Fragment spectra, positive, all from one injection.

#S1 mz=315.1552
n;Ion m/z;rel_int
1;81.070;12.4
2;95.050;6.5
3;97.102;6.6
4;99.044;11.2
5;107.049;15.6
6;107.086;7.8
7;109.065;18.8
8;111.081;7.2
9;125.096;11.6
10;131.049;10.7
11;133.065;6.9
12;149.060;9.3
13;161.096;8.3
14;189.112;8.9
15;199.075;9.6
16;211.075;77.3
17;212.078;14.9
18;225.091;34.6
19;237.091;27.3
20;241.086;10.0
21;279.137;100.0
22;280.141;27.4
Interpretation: Best ion formula, uncertain: C17H24NaO4+. Another ion of the same compound would help confirm this. Elutes at 3.1 min.

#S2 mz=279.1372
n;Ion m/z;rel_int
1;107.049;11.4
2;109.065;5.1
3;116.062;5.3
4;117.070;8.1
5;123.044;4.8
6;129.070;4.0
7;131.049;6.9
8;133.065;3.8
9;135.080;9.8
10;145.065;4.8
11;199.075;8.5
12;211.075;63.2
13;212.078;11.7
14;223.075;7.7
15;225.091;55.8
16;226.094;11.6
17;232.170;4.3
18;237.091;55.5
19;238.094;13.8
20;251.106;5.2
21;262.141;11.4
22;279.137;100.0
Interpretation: [M+H]+ of C19H18O2; a weak lead is Oc1ccc2cc1Oc1ccc(cc1)CCC=CC=CC2 or something close to it. Elutes at 3.1 min.
Peaks: 107.049 C7H7O+ | 109.065 C7H9O+ | 117.070 C9H9+ | 123.044 C7H7O2+ | 129.070 C10H9+ | 131.049 C9H7O+ | 133.065 C9H9O+ | 145.065 C10H9O+ | 199.075 C13H11O2+ loss of C6H8 | 211.075 C14H11O2+ loss of C5H8 | 223.075 C15H11O2+ loss of C4H8 | 225.091 C15H13O2+ loss of C4H6 | 237.091 C16H13O2+ loss of C3H6 | 251.106 C17H15O2+ loss of C2H4 | 279.137 C19H19O2+ (precursor)
Ranked candidates for C19H18O2 [M+H]+: Oc1ccc2cc1Oc1ccc(cc1)CCC=CC=CC2, p=0.38 | Oc1ccc2cc1-c1cc(ccc1O)CCC=CC=CC2, p=0.03 | something else, p=0.59

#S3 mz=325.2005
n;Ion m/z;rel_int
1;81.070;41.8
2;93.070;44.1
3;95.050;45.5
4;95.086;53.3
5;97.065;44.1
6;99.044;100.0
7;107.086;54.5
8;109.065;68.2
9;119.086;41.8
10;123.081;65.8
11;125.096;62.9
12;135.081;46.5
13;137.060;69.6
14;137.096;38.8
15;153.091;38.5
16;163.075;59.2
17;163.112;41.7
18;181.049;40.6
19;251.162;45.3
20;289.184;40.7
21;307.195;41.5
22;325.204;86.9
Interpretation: By mass alone: 119.086 C9H11+, 109.065 C7H9O+, 107.086 C8H11+, 99.044 C5H7O2+, 97.065 C6H9O+, 95.086 C7H11+, 95.050 C6H7O+, 93.070 C7H9+, 81.070 C6H9+. No formula scored well. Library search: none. Elutes at 3.2 min.

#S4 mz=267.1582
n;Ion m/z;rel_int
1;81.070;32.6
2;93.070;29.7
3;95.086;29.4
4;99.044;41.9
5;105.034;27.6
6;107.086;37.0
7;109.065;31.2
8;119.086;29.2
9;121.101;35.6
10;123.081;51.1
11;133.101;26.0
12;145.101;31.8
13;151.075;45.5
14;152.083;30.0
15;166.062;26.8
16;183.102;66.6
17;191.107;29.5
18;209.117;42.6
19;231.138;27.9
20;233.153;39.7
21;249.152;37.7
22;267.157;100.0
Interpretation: Losses from the precursor: 2 H2O to 231.138. By mass alone: 145.101 C11H13+, 119.086 C9H11+, 109.065 C7H9O+, 107.086 C8H11+, 99.044 C5H7O2+, 95.086 C7H11+, 93.070 C7H9+, 81.070 C6H9+. Ranked ion formulas (unconfirmed): C15H23O4+ 0.39. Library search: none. Elutes at 3.2 min.

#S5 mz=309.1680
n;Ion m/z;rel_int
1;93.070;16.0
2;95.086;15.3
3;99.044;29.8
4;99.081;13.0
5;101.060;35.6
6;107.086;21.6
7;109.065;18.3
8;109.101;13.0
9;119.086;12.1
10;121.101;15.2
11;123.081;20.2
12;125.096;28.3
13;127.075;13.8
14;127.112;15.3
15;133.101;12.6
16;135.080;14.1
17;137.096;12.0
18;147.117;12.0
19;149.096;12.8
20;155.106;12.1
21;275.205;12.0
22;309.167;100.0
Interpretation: By mass alone: 147.117 C11H15+, 137.096 C9H13O+, 127.112 C8H15O+, 127.075 C7H11O2+, 119.086 C9H11+, 109.101 C8H13+, 109.065 C7H9O+, 107.086 C8H11+, 101.060 C5H9O2+, 99.081 C6H11O+, 99.044 C5H7O2+, 95.086 C7H11+, 93.070 C7H9+. No formula scored well. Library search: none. Elutes at 3.2 min.

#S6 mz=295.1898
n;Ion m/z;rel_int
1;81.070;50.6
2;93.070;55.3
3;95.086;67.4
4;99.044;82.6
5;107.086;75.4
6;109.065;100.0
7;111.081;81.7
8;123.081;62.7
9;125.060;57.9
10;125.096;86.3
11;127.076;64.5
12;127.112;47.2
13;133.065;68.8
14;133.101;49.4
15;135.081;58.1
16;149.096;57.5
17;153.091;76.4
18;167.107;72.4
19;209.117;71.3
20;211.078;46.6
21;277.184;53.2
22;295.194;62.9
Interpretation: Ion C17H27O4+, likely [M+H]+ of C17H26O4; structure open. Elutes at 3.2 min.
Peaks: 81.070 C6H9+ | 93.070 C7H9+ | 95.086 C7H11+ | 99.044 C5H7O2+ | 107.086 C8H11+ | 109.065 C7H9O+ | 111.081 C7H11O+ | 125.060 C7H9O2+ | 127.076 C7H11O2+ | 127.112 C8H15O+ | 133.065 C9H9O+ | 153.091 C9H13O2+ | 167.107 C10H15O2+ | 209.117 C12H17O3+ loss of C5H10O | 295.194 C17H27O4+ (precursor)

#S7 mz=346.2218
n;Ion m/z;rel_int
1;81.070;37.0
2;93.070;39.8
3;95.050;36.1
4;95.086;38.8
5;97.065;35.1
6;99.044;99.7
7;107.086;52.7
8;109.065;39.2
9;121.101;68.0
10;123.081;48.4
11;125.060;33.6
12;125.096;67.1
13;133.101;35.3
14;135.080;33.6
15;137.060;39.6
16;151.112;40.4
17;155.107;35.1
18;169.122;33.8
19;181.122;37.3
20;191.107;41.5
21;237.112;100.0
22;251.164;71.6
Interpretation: Ion formula C17H32NO6+; adduct and structure open. Elutes at 3.2 min.
Peaks: 81.070 C6H9+ | 93.070 C7H9+ | 95.050 C6H7O+ | 95.086 C7H11+ | 97.065 C6H9O+ | 99.044 C5H7O2+ | 107.086 C8H11+ | 109.065 C7H9O+ | 125.060 C7H9O2+ | 137.060 C8H9O2+ | 151.112 C10H15O+ | 155.107 C9H15O2+ | 169.122 C10H17O2+ | 181.122 C11H17O2+ | 251.164 C15H23O3+ loss of C2H9NO3

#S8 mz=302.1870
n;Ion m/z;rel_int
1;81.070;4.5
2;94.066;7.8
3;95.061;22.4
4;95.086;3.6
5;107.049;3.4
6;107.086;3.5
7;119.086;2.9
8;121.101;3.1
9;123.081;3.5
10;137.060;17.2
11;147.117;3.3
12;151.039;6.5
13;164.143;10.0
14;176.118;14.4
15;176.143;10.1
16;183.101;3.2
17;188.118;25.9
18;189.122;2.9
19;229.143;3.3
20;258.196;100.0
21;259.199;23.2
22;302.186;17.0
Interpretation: Ranked ion formulas (unconfirmed): C17H24N3O2+ 0.55. The first would be C17H23N3O2 as [M+H]+. Under C17H24N3O2+: assigned ions: 258.196 C16H24N3+, 188.118 C11H14N3+, 176.143 C12H18N+, 176.118 C10H14N3+, 164.143 C11H18N+, 137.060 C8H9O2+, 95.061 C5H7N2+, 94.066 C6H8N+, 81.070 C6H9+. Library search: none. Elutes at 3.3 min.

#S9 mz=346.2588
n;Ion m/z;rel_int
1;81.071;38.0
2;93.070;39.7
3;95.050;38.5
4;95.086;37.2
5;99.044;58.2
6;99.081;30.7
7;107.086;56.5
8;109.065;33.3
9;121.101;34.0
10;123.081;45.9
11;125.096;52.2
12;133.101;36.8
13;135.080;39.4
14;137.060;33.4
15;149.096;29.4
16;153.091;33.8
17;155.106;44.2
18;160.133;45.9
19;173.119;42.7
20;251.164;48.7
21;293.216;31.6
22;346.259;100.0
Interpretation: Best ion formula, uncertain: C18H36NO5+. This scan alone may not settle the call. Elutes at 3.3 min.
Peaks: 81.071 C6H9+ | 93.070 C7H9+ | 95.050 C6H7O+ | 95.086 C7H11+ | 99.044 C5H7O2+ | 99.081 C6H11O+ | 107.086 C8H11+ | 109.065 C7H9O+ | 137.060 C8H9O2+ | 153.091 C9H13O2+ | 155.106 C9H15O2+ | 160.133 C8H18NO2+ | 173.119 C12H15N+• | 251.164 C15H23O3+ loss of C3H13NO2 | 346.259 C18H36NO5+ (precursor)

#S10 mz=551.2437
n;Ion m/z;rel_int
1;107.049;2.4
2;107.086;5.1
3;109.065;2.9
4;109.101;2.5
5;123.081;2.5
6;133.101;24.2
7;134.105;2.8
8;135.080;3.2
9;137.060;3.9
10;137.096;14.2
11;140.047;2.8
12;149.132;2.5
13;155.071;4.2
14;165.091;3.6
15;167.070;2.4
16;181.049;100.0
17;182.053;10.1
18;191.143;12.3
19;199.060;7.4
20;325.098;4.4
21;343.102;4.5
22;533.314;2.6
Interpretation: By mass alone: 137.096 C9H13O+, 107.086 C8H11+. Ranked ion formulas (unconfirmed): C23H39N2O13+ 0.40. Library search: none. Elutes at 3.3 min.

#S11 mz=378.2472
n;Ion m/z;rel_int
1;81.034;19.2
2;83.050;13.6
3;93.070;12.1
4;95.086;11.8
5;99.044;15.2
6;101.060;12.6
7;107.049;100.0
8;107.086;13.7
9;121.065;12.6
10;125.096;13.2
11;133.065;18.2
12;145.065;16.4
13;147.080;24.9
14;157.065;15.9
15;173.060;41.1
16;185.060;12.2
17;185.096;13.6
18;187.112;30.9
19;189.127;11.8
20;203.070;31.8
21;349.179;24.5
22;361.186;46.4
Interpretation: By mass alone: 121.065 C8H9O+, 107.086 C8H11+, 107.049 C7H7O+, 101.060 C5H9O2+, 99.044 C5H7O2+, 95.086 C7H11+, 93.070 C7H9+, 83.050 C5H7O+, 81.034 C5H5O+. No formula scored well. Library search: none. Elutes at 3.3 min.

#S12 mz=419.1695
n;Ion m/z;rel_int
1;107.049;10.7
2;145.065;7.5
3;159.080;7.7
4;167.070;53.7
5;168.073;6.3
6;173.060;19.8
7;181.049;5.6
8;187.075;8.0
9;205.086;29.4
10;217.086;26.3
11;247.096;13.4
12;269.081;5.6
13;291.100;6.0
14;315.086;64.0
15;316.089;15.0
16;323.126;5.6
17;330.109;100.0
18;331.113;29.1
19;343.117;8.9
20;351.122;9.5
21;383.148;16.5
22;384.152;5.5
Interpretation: [M+H]+ of C22H26O8; probably syringaresinol, COc1cc(C2OCC3C(c4cc(OC)c(O)c(OC)c4)OCC23)cc(OC)c1O or a near isomer. Elutes at 3.3 min.
Peaks: 107.049 C7H7O+ | 145.065 C10H9O+ | 159.080 C11H11O+ | 167.070 C9H11O3+ | 173.060 C11H9O2+ | 181.049 C9H9O4+ | 187.075 C12H11O2+ | 205.086 C12H13O3+ | 217.086 C13H13O3+ | 247.096 C14H15O4+ | 269.081 C16H13O4+ | 315.086 C17H15O6+ | 330.109 C18H18O6+• | 343.117 C19H19O6+ loss of C3H8O2 | 351.122 C21H19O5+ loss of CH8O3 | 383.148 C22H23O6+ loss of 2 H2O
Ranked candidates for C22H26O8 [M+H]+: syringaresinol, COc1cc(C2OCC3C(c4cc(OC)c(O)c(OC)c4)OCC23)cc(OC)c1O, p=0.33 | something else, p=0.67

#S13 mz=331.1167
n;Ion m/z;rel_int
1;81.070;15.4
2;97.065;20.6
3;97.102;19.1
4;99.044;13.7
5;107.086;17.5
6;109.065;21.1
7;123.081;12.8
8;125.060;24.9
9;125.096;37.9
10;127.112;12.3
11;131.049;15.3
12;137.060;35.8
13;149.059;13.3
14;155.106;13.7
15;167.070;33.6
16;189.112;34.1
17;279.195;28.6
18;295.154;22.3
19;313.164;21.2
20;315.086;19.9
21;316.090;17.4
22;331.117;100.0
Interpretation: Best ion formula, uncertain: C18H19O6+. This scan alone may not settle the call. Elutes at 3.3 min.
Peaks: 81.070 C6H9+ | 97.065 C6H9O+ | 97.102 C7H13+ | 99.044 C5H7O2+ | 107.086 C8H11+ | 109.065 C7H9O+ | 125.060 C7H9O2+ | 131.049 C9H7O+ | 137.060 C8H9O2+ | 149.059 C9H9O2+ | 167.070 C9H11O3+ | 315.086 C17H15O6+ loss of CH4 | 331.117 C18H19O6+ (precursor)

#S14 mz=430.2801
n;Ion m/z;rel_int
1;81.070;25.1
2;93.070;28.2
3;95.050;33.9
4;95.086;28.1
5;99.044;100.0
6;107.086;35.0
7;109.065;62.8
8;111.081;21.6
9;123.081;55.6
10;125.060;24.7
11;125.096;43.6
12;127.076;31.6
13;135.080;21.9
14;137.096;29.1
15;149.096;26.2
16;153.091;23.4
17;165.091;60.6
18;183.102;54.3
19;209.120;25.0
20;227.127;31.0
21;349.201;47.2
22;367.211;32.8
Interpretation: Best ion formula, uncertain: C22H40NO7+. This scan alone may not settle the call. Elutes at 3.3 min.
Peaks: 81.070 C6H9+ | 93.070 C7H9+ | 95.050 C6H7O+ | 95.086 C7H11+ | 99.044 C5H7O2+ | 107.086 C8H11+ | 109.065 C7H9O+ | 111.081 C7H11O+ | 125.060 C7H9O2+ | 127.076 C7H11O2+ | 137.096 C9H13O+ | 153.091 C9H13O2+ | 165.091 C10H13O2+ | 183.102 C10H15O3+ | 209.120 C15H15N+• | 227.127 C12H19O4+ | 349.201 C20H29O5+ loss of C2H11NO2 | 367.211 C20H31O6+ loss of C2H9NO

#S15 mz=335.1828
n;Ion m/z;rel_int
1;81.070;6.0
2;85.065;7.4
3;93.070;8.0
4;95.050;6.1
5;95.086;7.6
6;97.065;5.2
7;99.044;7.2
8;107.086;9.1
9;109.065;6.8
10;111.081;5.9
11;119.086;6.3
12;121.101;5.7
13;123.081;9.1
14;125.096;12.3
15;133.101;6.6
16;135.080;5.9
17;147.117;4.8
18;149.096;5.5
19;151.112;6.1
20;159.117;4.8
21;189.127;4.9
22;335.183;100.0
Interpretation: Ion C17H28NaO5+, likely [M+Na]+ of C17H28O5; structure open. This scan alone may not settle the call. Elutes at 3.4 min.
Peaks: 81.070 C6H9+ | 85.065 C5H9O+ | 93.070 C7H9+ | 95.050 C6H7O+ | 95.086 C7H11+ | 97.065 C6H9O+ | 99.044 C5H7O2+ | 107.086 C8H11+ | 109.065 C7H9O+ | 111.081 C7H11O+ | 119.086 C9H11+ | 147.117 C11H15+ | 151.112 C10H15O+ | 159.117 C12H15+ | 189.127 C13H17O+ | 335.183 C17H28NaO5+ (precursor)

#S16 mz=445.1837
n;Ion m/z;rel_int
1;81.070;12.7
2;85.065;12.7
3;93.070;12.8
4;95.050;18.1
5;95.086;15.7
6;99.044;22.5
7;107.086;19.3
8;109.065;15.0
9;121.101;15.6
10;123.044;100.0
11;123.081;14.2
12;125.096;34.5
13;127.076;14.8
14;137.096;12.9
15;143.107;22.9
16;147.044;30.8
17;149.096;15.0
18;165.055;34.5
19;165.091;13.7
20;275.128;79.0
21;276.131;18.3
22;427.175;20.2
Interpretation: Losses from the precursor: H2O to 427.175. Ranked ion formulas (unconfirmed): C24H29O8+ 0.68; C22H30NaO8+ 0.19. Under C24H29O8+: assigned ions: 427.175 C24H27O7+, 275.128 C16H19O4+, 165.091 C10H13O2+, 165.055 C9H9O3+, 147.044 C9H7O2+, 143.107 C8H15O2+, 137.096 C9H13O+, 127.076 C7H11O2+, 123.044 C7H7O2+, 109.065 C7H9O+, 107.086 C8H11+, 99.044 C5H7O2+, 95.086 C7H11+, 95.050 C6H7O+, 93.070 C7H9+, 85.065 C5H9O+, 81.070 C6H9+. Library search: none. Elutes at 3.4 min.

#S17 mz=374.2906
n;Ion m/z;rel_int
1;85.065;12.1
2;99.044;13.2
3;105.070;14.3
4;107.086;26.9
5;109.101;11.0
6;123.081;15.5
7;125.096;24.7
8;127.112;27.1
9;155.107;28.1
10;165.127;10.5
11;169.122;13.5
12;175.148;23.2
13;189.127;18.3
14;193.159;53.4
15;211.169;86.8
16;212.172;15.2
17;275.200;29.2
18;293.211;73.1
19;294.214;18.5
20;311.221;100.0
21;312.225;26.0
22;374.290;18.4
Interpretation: Best ion formula, uncertain: C20H40NO5+. This scan alone may not settle the call. Elutes at 3.4 min.
Peaks: 85.065 C5H9O+ | 99.044 C5H7O2+ | 105.070 C8H9+ | 107.086 C8H11+ | 109.101 C8H13+ | 127.112 C8H15O+ | 155.107 C9H15O2+ | 165.127 C11H17O+ | 169.122 C10H17O2+ | 175.148 C13H19+ | 189.127 C13H17O+ | 193.159 C13H21O+ | 211.169 C13H23O2+ | 275.200 C18H27O2+ loss of C2H13NO3 | 293.211 C18H29O3+ loss of C2H11NO2 | 311.221 C18H31O4+ loss of C2H9NO | 374.290 C20H40NO5+ (precursor)

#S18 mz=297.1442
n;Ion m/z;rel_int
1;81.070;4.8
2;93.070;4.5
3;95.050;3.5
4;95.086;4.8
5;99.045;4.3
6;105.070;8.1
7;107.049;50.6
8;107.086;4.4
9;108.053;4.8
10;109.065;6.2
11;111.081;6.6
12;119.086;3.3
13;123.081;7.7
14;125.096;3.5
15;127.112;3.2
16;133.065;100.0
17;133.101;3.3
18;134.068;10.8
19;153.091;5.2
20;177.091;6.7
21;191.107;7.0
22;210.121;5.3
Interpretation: Ranked ion formulas (unconfirmed): C14H21N2O5+ 0.74. The first would be C14H20N2O5 as [M+H]+. Under C14H21N2O5+: fragments: 191.107 C12H15O2+, 177.091 C11H13O2+, 153.091 C9H13O2+, 133.065 C9H9O+, 111.081 C7H11O+, 109.065 C7H9O+, 107.086 C8H11+, 107.049 C7H7O+, 105.070 C8H9+, 99.045 C5H7O2+, 95.086 C7H11+, 93.070 C7H9+, 81.070 C6H9+. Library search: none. Elutes at 3.4 min.

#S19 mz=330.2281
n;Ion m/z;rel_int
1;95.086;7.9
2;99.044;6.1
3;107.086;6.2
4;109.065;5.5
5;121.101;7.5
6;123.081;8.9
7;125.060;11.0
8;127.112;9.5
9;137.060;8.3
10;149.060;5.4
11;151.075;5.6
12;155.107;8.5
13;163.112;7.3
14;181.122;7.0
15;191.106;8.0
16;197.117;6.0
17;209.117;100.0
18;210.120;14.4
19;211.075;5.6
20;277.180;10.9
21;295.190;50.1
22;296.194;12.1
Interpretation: Ion C17H32NO5+, likely [M+NH4]+ of C17H28O5; structure open. Some main peaks are unassigned, so the spectrum may be mixed. Elutes at 3.5 min.

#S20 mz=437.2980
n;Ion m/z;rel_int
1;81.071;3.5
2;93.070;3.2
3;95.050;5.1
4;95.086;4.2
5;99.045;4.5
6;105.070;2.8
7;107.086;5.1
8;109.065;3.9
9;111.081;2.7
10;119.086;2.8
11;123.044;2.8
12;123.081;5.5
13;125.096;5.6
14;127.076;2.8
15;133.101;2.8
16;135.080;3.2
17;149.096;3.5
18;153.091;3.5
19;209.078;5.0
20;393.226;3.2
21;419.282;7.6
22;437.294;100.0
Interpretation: By mass alone: 127.076 C7H11O2+, 119.086 C9H11+, 111.081 C7H11O+, 109.065 C7H9O+, 107.086 C8H11+, 105.070 C8H9+, 99.045 C5H7O2+, 95.086 C7H11+, 95.050 C6H7O+, 93.070 C7H9+, 81.071 C6H9+. No formula scored well. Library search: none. Elutes at 3.5 min.

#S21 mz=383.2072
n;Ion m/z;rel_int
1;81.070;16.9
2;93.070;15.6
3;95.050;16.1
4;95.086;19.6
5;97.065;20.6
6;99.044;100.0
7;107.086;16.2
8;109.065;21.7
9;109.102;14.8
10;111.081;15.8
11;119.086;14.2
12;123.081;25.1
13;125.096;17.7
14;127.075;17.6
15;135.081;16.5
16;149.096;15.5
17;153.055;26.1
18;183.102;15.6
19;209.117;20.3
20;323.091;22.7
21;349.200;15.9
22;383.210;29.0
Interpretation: Best ion formula, uncertain: C20H31O7+. Another ion of the same compound would help confirm this. Elutes at 3.5 min.
Peaks: 81.070 C6H9+ | 93.070 C7H9+ | 95.050 C6H7O+ | 95.086 C7H11+ | 97.065 C6H9O+ | 99.044 C5H7O2+ | 107.086 C8H11+ | 109.065 C7H9O+ | 109.102 C8H13+ | 111.081 C7H11O+ | 119.086 C9H11+ | 127.075 C7H11O2+ | 153.055 C8H9O3+ | 183.102 C10H15O3+ | 209.117 C12H17O3+ | 383.210 C20H31O7+ (precursor)

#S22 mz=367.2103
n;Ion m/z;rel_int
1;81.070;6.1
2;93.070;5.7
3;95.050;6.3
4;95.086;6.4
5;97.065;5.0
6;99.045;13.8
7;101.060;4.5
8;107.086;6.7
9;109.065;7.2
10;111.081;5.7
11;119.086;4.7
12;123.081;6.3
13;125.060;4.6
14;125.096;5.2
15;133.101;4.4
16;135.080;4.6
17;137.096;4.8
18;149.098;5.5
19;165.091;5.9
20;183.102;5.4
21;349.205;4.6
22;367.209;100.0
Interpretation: By mass alone: 137.096 C9H13O+, 125.060 C7H9O2+, 119.086 C9H11+, 111.081 C7H11O+, 109.065 C7H9O+, 107.086 C8H11+, 101.060 C5H9O2+, 99.045 C5H7O2+, 97.065 C6H9O+, 95.086 C7H11+, 95.050 C6H7O+, 93.070 C7H9+, 81.070 C6H9+. Ranked ion formulas (unconfirmed): C20H31O6+ 0.38. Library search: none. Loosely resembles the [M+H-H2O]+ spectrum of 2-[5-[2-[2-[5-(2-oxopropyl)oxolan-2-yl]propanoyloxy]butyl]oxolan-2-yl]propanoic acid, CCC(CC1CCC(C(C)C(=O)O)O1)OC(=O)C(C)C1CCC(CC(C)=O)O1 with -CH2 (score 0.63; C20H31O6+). Elutes at 3.5 min.

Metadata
Source given for the study: environmental samples
Instrument: Q Exactive
Study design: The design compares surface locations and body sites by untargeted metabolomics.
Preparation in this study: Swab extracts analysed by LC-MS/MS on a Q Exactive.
This injection: material: car surface swab; area: Driver
Project: MS Human habitat Group 3
Accession: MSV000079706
